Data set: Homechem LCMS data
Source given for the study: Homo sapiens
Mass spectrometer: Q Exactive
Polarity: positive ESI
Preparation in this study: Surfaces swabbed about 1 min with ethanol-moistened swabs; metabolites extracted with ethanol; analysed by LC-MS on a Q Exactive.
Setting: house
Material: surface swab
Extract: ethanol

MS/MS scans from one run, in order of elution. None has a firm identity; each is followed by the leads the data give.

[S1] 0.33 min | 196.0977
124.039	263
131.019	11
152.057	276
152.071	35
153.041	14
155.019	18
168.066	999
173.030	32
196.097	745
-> C10H14NO3+; most likely C10H14NO3 as [M]+. No structure assigned.
Annotated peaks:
196.097 precursor
168.066 C8H10NO3+ loss of C2H4
124.039 C6H6NO2+ loss of C4H8O
Ranked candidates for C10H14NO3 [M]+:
0.17 CCOC(=O)c1ccc[n+](CCO)c1 (in silico)
0.04 CCOC(=O)c1cc[n+](CCO)cc1 (in silico)
0.79 something else

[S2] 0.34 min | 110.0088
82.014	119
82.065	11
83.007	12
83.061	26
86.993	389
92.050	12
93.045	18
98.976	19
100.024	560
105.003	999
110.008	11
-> Likely magnesium adduct ion: MgC3H4NO2+.

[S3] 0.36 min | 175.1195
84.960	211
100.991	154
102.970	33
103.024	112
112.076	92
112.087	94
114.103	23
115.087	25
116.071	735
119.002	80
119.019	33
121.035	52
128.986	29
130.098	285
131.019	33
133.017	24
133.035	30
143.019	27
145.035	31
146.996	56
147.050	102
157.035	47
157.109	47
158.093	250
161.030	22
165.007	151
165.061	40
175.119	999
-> [M+H]+ of C6H14N4O2; a weak lead is Arginine, NC(N)=NCCCC(N)C(=O)O or something close to it.
Annotated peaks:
175.119 precursor
158.093 C6H12N3O2+ loss of NH3
157.109 C6H13N4O+ loss of H2O
130.098 C5H12N3O+ loss of CH3NO
116.071 C5H10NO2+ loss of CH5N3
112.087 C5H10N3+ loss of CH5NO2
Ranked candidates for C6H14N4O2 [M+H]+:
0.49 Arginine, NC(N)=NCCCC(N)C(=O)O
0.51 something else

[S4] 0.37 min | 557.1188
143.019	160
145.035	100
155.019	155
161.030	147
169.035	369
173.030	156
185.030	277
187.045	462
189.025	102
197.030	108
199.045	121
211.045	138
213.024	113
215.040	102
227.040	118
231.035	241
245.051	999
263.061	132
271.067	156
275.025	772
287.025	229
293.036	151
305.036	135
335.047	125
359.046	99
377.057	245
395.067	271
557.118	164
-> Tentative formulas, best first: C29H21N2O10+, score 0.14.

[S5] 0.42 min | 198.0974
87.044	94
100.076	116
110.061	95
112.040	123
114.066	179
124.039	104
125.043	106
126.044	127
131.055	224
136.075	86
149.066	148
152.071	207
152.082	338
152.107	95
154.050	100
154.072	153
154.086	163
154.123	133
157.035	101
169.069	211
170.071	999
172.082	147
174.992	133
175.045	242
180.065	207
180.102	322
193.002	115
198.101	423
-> Ion formula probably C6H16NO6+. This scan alone may not settle the call. Some main peaks are unassigned, so the spectrum may be mixed.

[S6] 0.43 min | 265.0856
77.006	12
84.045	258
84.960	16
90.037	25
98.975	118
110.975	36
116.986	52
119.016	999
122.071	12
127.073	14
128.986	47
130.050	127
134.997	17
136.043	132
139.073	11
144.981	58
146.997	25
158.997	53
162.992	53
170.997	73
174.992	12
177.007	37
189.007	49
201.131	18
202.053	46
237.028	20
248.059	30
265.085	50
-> Tentatively Glutamyl-S-methylcysteine, CSCC(NC(=O)CCC(N)C(=O)O)C(=O)O (C9H16N2O5S, [M+H]+).
Annotated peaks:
265.085 precursor
202.053 C8H12NO3S+ loss of CH5NO2
136.043 C4H10NO2S+ loss of C5H7NO3
130.050 C5H8NO3+ loss of C4H9NO2S
128.986 CH5O5S+ loss of C8H12N2
119.016 C4H7O2S+ loss of C5H10N2O3
98.975 H3O4S+ loss of C9H14N2O
84.045 C4H6NO+ loss of C5H11NO4S
Ranked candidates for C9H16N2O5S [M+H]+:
0.66 Glutamyl-S-methylcysteine, CSCC(NC(=O)CCC(N)C(=O)O)C(=O)O
0.34 something else

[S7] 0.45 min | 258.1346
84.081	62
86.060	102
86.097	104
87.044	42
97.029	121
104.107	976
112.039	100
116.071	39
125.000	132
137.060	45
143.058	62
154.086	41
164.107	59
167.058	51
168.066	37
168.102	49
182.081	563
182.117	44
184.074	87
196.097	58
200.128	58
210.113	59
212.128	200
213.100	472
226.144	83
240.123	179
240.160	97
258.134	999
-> C12H20NO5+; most likely C12H19NO5 as [M+H]+. No structure assigned.
Annotated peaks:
258.134 precursor
240.123 C12H18NO4+ loss of H2O
213.100 C10H15NO4+•
212.128 C11H18NO3+ loss of CH2O2
210.113 C11H16NO3+ loss of CH4O2
200.128 C10H18NO3+ loss of C2H2O2
196.097 C10H14NO3+ loss of C2H6O2
182.117 C10H16NO2+ loss of C2H4O3
182.081 C9H12NO3+ loss of C3H8O2
168.102 C9H14NO2+ loss of C3H6O3
164.107 C10H14NO+ loss of C2H6O4
154.086 C8H12NO2+ loss of C4H8O3
137.060 C8H9O2+ loss of C4H11NO3
112.039 C5H6NO2+ loss of C7H14O3
104.107 C5H14NO+ loss of C7H6O4
97.029 C5H5O2+ loss of C7H15NO3
87.044 C4H7O2+ loss of C8H13NO3
86.097 C5H12N+ loss of C7H8O5
86.060 C4H8NO+ loss of C8H12O4
84.081 C5H10N+ loss of C7H10O5

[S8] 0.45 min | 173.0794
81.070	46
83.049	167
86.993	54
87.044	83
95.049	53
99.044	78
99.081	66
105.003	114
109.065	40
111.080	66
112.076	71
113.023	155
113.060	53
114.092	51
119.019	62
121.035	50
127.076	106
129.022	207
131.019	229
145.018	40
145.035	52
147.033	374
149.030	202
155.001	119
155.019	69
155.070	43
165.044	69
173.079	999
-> Low-mass fragments fit 155.070 C8H11O3+, 127.076 C7H11O2+, 113.060 C6H9O2+, 113.023 C5H5O3+, 112.076 C6H10NO+, 111.080 C7H11O+, 109.065 C7H9O+, 99.081 C6H11O+, 99.044 C5H7O2+, 95.049 C6H7O+, 87.044 C4H7O2+, 83.049 C5H7O+, 81.070 C6H9+.

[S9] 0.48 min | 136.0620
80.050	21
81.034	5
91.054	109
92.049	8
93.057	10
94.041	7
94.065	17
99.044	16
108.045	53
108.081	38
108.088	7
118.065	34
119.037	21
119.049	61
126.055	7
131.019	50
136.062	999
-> The ion is C5H6N5+.

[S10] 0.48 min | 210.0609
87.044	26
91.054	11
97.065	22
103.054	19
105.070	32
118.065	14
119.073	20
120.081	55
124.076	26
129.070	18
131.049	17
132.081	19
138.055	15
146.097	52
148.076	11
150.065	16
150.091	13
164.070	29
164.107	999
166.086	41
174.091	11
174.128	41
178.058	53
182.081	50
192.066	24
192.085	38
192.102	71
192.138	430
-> Unknown.

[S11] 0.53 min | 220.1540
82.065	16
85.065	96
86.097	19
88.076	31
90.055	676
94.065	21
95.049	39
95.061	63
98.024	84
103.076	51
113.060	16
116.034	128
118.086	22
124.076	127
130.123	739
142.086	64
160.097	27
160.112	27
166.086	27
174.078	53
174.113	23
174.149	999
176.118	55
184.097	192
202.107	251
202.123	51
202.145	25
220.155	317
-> C10H22NO4+; most likely C10H21NO4 as [M+H]+. No structure assigned. Class: Carboxylic acids and derivatives.
Annotated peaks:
220.155 precursor
174.149 C9H20NO2+ loss of CH2O2
142.086 C7H12NO2+ loss of C3H10O2
130.123 C7H16NO+ loss of C3H6O3
124.076 C7H10NO+ loss of C3H12O3
116.034 C4H6NO3+ loss of C6H16O
103.076 C5H11O2+ loss of C5H11NO2
98.024 C4H4NO2+ loss of C6H18O2
90.055 C3H8NO2+ loss of C7H14O2
85.065 C5H9O+ loss of C5H13NO3
Ranked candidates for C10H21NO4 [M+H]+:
0.13 CC(C)CC(C(=O)O)N(CCO)CCO (in silico)
0.04 CCC(C)C(C(=O)O)N(CCO)CCO (in silico)
0.83 something else

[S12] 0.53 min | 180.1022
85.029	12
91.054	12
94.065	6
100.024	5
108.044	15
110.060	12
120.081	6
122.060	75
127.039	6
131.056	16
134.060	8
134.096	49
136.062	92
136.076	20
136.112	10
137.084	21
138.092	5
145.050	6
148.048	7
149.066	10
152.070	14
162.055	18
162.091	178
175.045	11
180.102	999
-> C10H14NO2+; most likely C10H13NO2 as [M+H]+. No structure assigned.
Annotated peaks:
180.102 precursor
162.091 C10H12NO+ loss of H2O
152.070 C8H10NO2+ loss of C2H4
137.084 C8H11NO+•
136.112 C9H14N+ loss of CO2
136.076 C8H10NO+ loss of C2H4O
134.096 C9H12N+ loss of CH2O2
134.060 C8H8NO+ loss of C2H6O
122.060 C7H8NO+ loss of C3H6O
110.060 C6H8NO+ loss of C4H6O
108.044 C6H6NO+ loss of C4H8O
91.054 C7H7+ loss of C3H7NO2
85.029 C4H5O2+ loss of C6H9N
Ranked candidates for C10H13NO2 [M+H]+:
0.06 Maltoxazine, O=C1CCC2=C1N1CCCC1OC2
0.04 CC(O)=C1CC(=O)C2=C1CCCN2
0.90 something else

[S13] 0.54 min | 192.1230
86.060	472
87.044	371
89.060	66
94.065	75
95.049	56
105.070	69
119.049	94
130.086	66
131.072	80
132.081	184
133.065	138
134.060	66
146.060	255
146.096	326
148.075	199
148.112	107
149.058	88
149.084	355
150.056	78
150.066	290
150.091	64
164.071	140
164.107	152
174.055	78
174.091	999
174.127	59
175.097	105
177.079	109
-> The ion is C8H18NO4+. This scan alone may not settle the call.

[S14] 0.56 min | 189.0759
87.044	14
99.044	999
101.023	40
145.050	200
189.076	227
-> Ion formula probably C8H13O5+.
Annotated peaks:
189.076 precursor
145.050 C6H9O4+ loss of C2H4O
99.044 C5H7O2+ loss of C3H6O3
Ranked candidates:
0.30 1,4,7-trioxacycloundecane-8,11-dione, O=C1CCC(=O)OCCOCCO1 as [M+H]+
0.09 bis(2-hydroxyethyl) butanedioate, O=C(CCC(=O)OCCO)OCCO as [M+H-H2O]+
0.61 something else

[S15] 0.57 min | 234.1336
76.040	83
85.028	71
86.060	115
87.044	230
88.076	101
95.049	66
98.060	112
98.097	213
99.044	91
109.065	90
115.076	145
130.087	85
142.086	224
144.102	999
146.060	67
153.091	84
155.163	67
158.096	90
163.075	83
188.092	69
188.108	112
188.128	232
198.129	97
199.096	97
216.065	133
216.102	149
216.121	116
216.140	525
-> C10H20NO5+; most likely C10H19NO5 as [M+H]+. No structure assigned. This scan alone may not settle the call.
Annotated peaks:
188.128 C9H18NO3+ loss of CH2O2
188.092 C8H14NO4+ loss of C2H6O
163.075 C10H11O2+ loss of H9NO3
153.091 C9H13O2+ loss of CH7NO3
146.060 C9H8NO+ loss of CH12O4
144.102 C7H14NO2+ loss of C3H6O3
142.086 C7H12NO2+ loss of C3H8O3
130.087 C6H12NO2+ loss of C4H8O3
115.076 C6H11O2+ loss of C4H9NO3
109.065 C7H9O+ loss of C3H11NO4
99.044 C5H7O2+ loss of C5H13NO3
98.097 C6H12N+ loss of C4H8O5
98.060 C5H8NO+ loss of C5H12O4
95.049 C6H7O+ loss of C4H13NO4
88.076 C4H10NO+ loss of C6H10O4
87.044 C4H7O2+ loss of C6H13NO3
86.060 C4H8NO+ loss of C6H12O4
85.028 C4H5O2+ loss of C6H15NO3
76.040 C2H6NO2+ loss of C8H14O3
Ranked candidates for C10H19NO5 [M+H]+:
0.08 Hopantenic acid, CC(C)(CO)C(O)C(=O)NCCCC(=O)O
0.04 CC(O)C(NC(=O)CCCCCO)C(=O)O (in silico)
0.88 something else

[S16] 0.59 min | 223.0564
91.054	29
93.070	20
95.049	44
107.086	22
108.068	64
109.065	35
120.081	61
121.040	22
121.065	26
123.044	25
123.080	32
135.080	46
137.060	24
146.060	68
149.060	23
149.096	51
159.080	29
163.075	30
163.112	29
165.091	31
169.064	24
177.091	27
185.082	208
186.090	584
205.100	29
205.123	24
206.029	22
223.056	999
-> C10H10ClN4+; most likely C10H9ClN4 as [M+H]+. No structure assigned. What was isolated is the M+2 isotope of that ion.

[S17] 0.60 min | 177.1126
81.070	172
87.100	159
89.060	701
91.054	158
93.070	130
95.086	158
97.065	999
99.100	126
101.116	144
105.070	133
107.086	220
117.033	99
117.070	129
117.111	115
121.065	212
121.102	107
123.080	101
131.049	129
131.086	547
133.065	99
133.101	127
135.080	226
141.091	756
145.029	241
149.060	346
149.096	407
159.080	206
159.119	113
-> Possibly a dimer of the ion at 89.060. Neutral losses: 2 H2O to 141.091, 3 H2O to 123.080. Low-mass fragments fit 89.060 C4H9O2+. Often a marker: 89.060 (polyethylene glycol unit); isomers are possible. Tentative formulas, best first: C8H17O4+, score 0.25.

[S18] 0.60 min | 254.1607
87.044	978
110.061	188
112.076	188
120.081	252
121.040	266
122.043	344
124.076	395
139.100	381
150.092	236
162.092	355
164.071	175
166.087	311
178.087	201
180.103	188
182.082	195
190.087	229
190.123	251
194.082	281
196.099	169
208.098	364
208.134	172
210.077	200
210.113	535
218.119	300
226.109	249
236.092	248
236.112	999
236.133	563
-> No confident match or formula.

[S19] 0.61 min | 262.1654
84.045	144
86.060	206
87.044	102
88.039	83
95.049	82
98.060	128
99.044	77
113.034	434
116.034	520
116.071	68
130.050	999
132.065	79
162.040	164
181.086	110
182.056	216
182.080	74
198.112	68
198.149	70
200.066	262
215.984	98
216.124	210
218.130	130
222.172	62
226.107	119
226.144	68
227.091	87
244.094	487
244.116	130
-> C12H24NO5+; most likely C12H23NO5 as [M+H]+. No structure assigned. This scan alone may not settle the call.
Annotated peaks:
226.144 C12H20NO3+ loss of 2 H2O
216.124 C10H18NO4+ loss of C2H6O
198.149 C11H20NO2+ loss of CH2O2 + H2O
198.112 C10H16NO3+ loss of C2H8O2
181.086 C10H13O3+ loss of C2H11NO2
162.040 C5H8NO5+ loss of C7H16
132.065 C5H10NO3+ loss of C7H14O2
130.050 C5H8NO3+ loss of C7H16O2
116.071 C5H10NO2+ loss of C7H14O3
116.034 C4H6NO3+ loss of C8H18O2
99.044 C5H7O2+ loss of C7H17NO3
98.060 C5H8NO+ loss of C7H16O4
95.049 C6H7O+ loss of C6H17NO4
88.039 C3H6NO2+ loss of C9H18O3
87.044 C4H7O2+ loss of C8H17NO3
86.060 C4H8NO+ loss of C8H16O4
84.045 C4H6NO+ loss of C8H18O4
